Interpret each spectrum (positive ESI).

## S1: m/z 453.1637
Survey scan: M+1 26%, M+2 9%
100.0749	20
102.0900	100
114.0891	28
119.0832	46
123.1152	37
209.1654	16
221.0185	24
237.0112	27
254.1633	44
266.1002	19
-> Tentative composition C24H30KO6+. This ion alone may not settle the call. tR 1.5 min. Collision energy 34.

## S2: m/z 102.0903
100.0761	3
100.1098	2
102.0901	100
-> Ion formula C5H12NO+; adduct and structure open. This scan alone may not settle the call. The spectrum may be mixed. tR 1.5 min. Collision energy 5.7.

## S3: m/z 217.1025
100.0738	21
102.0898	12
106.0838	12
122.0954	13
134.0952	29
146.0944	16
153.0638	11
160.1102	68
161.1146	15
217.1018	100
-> Formula: undetermined. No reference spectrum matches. The spectrum may be mixed. tR 1.6 min. Collision energy 14.9.

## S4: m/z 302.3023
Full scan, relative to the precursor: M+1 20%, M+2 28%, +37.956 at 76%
102.0901	31	C5H12NO+
106.0855	11	C4H12NO2+
123.1148	12
142.1217	19	C8H16NO+
160.1310	100	C8H18NO2+
161.1346	14
212.2340	14
223.9742	22
235.0584	11
302.3020	87	C18H40NO2+ (precursor)
-> Tentative composition C18H40NO2+. This scan alone may not settle the call. tR 1.6 min. Collision energy 22.

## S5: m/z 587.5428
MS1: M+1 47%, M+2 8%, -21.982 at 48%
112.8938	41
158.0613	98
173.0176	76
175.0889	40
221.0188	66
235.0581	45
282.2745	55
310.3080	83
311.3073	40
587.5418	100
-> Tentative composition C36H72N2NaO2+. This ion alone may not settle the call. tR 1.7 min. Collision energy 45.

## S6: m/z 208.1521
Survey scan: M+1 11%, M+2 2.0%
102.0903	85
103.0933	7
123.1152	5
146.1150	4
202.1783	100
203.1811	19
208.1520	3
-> Tentative composition C9H22NO4+. This scan alone may not settle the call. Some main peaks are unassigned, so the spectrum may be mixed. tR 1.7 min. Collision energy 14.

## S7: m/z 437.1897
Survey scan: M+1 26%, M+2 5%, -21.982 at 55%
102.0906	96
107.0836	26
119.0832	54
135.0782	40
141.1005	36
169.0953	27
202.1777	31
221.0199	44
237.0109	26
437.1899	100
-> Ion formula C24H30NaO6+; adduct and structure open. This ion alone may not settle the call. Some main peaks are unassigned, so the spectrum may be mixed. tR 1.7 min. Collision energy 33.

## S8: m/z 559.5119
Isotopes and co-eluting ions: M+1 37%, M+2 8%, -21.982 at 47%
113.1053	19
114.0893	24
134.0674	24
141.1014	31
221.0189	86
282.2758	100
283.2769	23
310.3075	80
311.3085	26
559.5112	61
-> Ion formula C34H68N2NaO2+; adduct and structure open. This ion alone may not settle the call. tR 1.8 min. Collision energy 42.3.

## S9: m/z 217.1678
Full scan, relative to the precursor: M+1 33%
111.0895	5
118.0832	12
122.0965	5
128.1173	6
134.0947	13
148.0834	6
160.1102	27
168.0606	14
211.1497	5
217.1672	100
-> Low-mass fragments fit 160.1102 C11H14N+, 134.0947 C9H12N+. Formula: undetermined. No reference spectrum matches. tR 1.9 min. Collision energy 15.

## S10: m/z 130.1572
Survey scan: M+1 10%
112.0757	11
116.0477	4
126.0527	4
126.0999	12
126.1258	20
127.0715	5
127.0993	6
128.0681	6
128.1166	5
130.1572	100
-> Formula: undetermined. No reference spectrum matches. tR 1.9 min. Collision energy 8.

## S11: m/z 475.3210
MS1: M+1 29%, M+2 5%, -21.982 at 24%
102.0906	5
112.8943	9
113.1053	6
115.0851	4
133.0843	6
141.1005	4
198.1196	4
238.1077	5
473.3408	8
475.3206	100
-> Low-mass fragments fit 115.0851 C5H11N2O+. Formula: undetermined. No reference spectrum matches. tR 1.9 min. Collision energy 36.

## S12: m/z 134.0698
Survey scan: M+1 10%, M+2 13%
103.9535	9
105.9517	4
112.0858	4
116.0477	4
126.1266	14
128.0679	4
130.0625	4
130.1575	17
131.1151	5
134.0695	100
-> Formula: undetermined. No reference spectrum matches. tR 1.9 min. Collision energy 8.

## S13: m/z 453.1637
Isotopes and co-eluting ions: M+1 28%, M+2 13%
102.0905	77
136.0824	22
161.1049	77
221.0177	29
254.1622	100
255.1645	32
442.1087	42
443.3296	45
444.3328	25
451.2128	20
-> Formula: undetermined. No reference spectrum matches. tR 2.0 min. Collision energy 34.

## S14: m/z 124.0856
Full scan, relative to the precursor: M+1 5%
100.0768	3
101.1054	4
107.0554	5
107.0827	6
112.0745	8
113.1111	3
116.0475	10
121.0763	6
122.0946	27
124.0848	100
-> Formula: undetermined. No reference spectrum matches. tR 2.0 min. Collision energy 7.

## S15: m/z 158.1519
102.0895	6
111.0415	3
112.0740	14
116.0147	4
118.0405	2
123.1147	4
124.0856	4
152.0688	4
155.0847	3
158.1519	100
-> Tentative composition C9H20NO+. This scan alone may not settle the call. The spectrum may be mixed. tR 2.1 min. Collision energy 10.

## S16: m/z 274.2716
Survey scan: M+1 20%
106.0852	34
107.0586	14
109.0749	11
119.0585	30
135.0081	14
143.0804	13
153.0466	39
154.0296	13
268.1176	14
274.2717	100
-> Tentative composition C16H36NO2+. This scan alone may not settle the call. Some main peaks are unassigned, so the spectrum may be mixed. tR 2.1 min. Collision energy 19.

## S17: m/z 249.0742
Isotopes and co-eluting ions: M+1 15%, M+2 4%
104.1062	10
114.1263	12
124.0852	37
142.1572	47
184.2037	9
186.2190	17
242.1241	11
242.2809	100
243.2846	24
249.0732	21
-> Low-mass fragments fit 124.0852 C6H10N3+, 104.1062 C5H14NO+. Formula: undetermined. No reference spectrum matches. tR 2.2 min. Collision energy 17.

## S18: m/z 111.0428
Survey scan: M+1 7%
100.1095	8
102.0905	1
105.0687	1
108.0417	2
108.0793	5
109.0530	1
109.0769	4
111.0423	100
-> Tentative composition C6H7O2+. Possibly formed in the source. tR 2.2 min. Collision energy 6.

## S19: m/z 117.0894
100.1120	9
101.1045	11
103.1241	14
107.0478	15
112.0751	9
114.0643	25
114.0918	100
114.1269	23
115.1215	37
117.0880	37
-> Tentative composition C6H13O2+. Possibly formed in the source. Some main peaks are unassigned, so the spectrum may be mixed. tR 2.5 min. Collision energy 6.9.

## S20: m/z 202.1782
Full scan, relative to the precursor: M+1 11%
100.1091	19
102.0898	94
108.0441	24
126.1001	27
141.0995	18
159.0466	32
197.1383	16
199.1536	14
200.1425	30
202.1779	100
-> Tentative composition C11H24NO2+. tR 2.5 min. Collision energy 14.

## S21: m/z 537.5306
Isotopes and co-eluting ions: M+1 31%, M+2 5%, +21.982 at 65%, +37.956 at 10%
102.0898	6	C5H12NO+
112.8944	7
133.0836	11
221.0187	7
235.0588	7
256.2612	6	C16H34NO+
281.0464	7
281.2927	10	C18H37N2+
282.2757	100	C18H36NO+
283.2787	22
-> Tentatively N-[2-(hexadecanoylamino)ethyl]hexadecanamide, CCCCCCCCCCCCCCCC(=O)NCCNC(=O)CCCCCCCCCCCCCCC or a related isomer (C34H68N2O2, [M+H]+). Class: Fatty Acyls. This scan alone may not settle the call. tR 2.7 min. Collision energy 41.
Chance of each structure for C34H68N2O2 [M+H]+: N-[2-(hexadecanoylamino)ethyl]hexadecanamide, CCCCCCCCCCCCCCCC(=O)NCCNC(=O)CCCCCCCCCCCCCCC 0.62; other 0.38

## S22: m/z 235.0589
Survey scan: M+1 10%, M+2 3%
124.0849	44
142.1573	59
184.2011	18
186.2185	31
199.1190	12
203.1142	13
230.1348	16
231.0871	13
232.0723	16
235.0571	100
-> Formula: undetermined. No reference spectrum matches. tR 2.7 min. Collision energy 16.

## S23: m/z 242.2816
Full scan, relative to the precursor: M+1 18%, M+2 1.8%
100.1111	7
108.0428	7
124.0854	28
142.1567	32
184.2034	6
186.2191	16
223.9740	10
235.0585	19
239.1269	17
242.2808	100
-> Tentative composition C16H36N+. tR 2.7 min. Collision energy 17.

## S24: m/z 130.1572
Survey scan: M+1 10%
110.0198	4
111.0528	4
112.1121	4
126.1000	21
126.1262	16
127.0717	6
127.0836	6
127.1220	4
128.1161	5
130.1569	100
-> Formula: undetermined. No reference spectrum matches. tR 2.8 min. Collision energy 8.

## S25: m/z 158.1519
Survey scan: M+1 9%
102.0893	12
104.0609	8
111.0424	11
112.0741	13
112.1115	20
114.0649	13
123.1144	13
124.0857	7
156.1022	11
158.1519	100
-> Losses from the precursor: H2O + NH3 to 123.1144, C4H8 to 102.0893. Low-mass fragments fit 112.1115 C7H14N+. Formula: undetermined. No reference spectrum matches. tR 2.8 min. Collision energy 10.

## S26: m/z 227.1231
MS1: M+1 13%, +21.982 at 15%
114.0645	100	C4H8N3O+
115.0681	4
148.0852	3
-> Tentative composition C8H15N6O2+. tR 2.9 min. Collision energy 16.

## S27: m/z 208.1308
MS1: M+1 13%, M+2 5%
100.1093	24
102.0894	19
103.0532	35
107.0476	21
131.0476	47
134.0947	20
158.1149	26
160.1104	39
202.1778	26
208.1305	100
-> Tentative composition C12H18NO2+. The call may need more than this one scan. tR 3.0 min. Collision energy 14.

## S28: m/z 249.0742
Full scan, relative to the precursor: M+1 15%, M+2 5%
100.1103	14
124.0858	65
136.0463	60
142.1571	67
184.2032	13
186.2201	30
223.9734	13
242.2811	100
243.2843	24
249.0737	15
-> Low-mass fragments fit 124.0858 C6H10N3+, 100.1103 C6H14N+. Formula: undetermined. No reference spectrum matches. tR 3.0 min. Collision energy 17.

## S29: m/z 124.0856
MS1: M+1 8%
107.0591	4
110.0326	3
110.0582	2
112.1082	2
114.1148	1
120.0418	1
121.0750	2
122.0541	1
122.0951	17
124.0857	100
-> Losses from the precursor: NH3 to 107.0591. Low-mass fragments fit 107.0591 C6H7N2+. Formula: undetermined. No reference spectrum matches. tR 3.0 min. Collision energy 7.

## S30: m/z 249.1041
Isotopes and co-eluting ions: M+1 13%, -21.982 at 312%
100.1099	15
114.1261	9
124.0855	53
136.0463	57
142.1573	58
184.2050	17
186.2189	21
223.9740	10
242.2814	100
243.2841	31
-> Tentative composition C8H14N6NaO2+. This ion alone may not settle the call. Some main peaks are unassigned, so the spectrum may be mixed. tR 3.0 min. Collision energy 17.

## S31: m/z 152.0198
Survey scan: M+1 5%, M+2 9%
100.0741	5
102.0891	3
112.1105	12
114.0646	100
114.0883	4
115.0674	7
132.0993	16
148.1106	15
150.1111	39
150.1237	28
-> Formula: undetermined. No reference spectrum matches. tR 3.0 min. Collision energy 9.7.

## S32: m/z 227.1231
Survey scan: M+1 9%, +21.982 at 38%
114.0648	100	C4H8N3O+
115.0676	6
-> Ion formula C8H15N6O2+; adduct and structure open. tR 3.1 min. Collision energy 16.

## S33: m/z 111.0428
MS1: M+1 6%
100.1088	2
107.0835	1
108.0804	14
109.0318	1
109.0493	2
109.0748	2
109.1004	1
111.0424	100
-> Formula: undetermined. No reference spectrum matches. tR 3.1 min. Collision energy 6.

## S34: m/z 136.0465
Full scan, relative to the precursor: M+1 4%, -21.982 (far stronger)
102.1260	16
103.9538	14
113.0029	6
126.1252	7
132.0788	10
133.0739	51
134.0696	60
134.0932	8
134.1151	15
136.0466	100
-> Formula: undetermined. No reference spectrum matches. tR 3.2 min. Collision energy 8.

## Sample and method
Source: Homo sapiens
Acquired on: Agilent 6550 QTOF
Method: HILIC positive mode
Material: follicular fluid
This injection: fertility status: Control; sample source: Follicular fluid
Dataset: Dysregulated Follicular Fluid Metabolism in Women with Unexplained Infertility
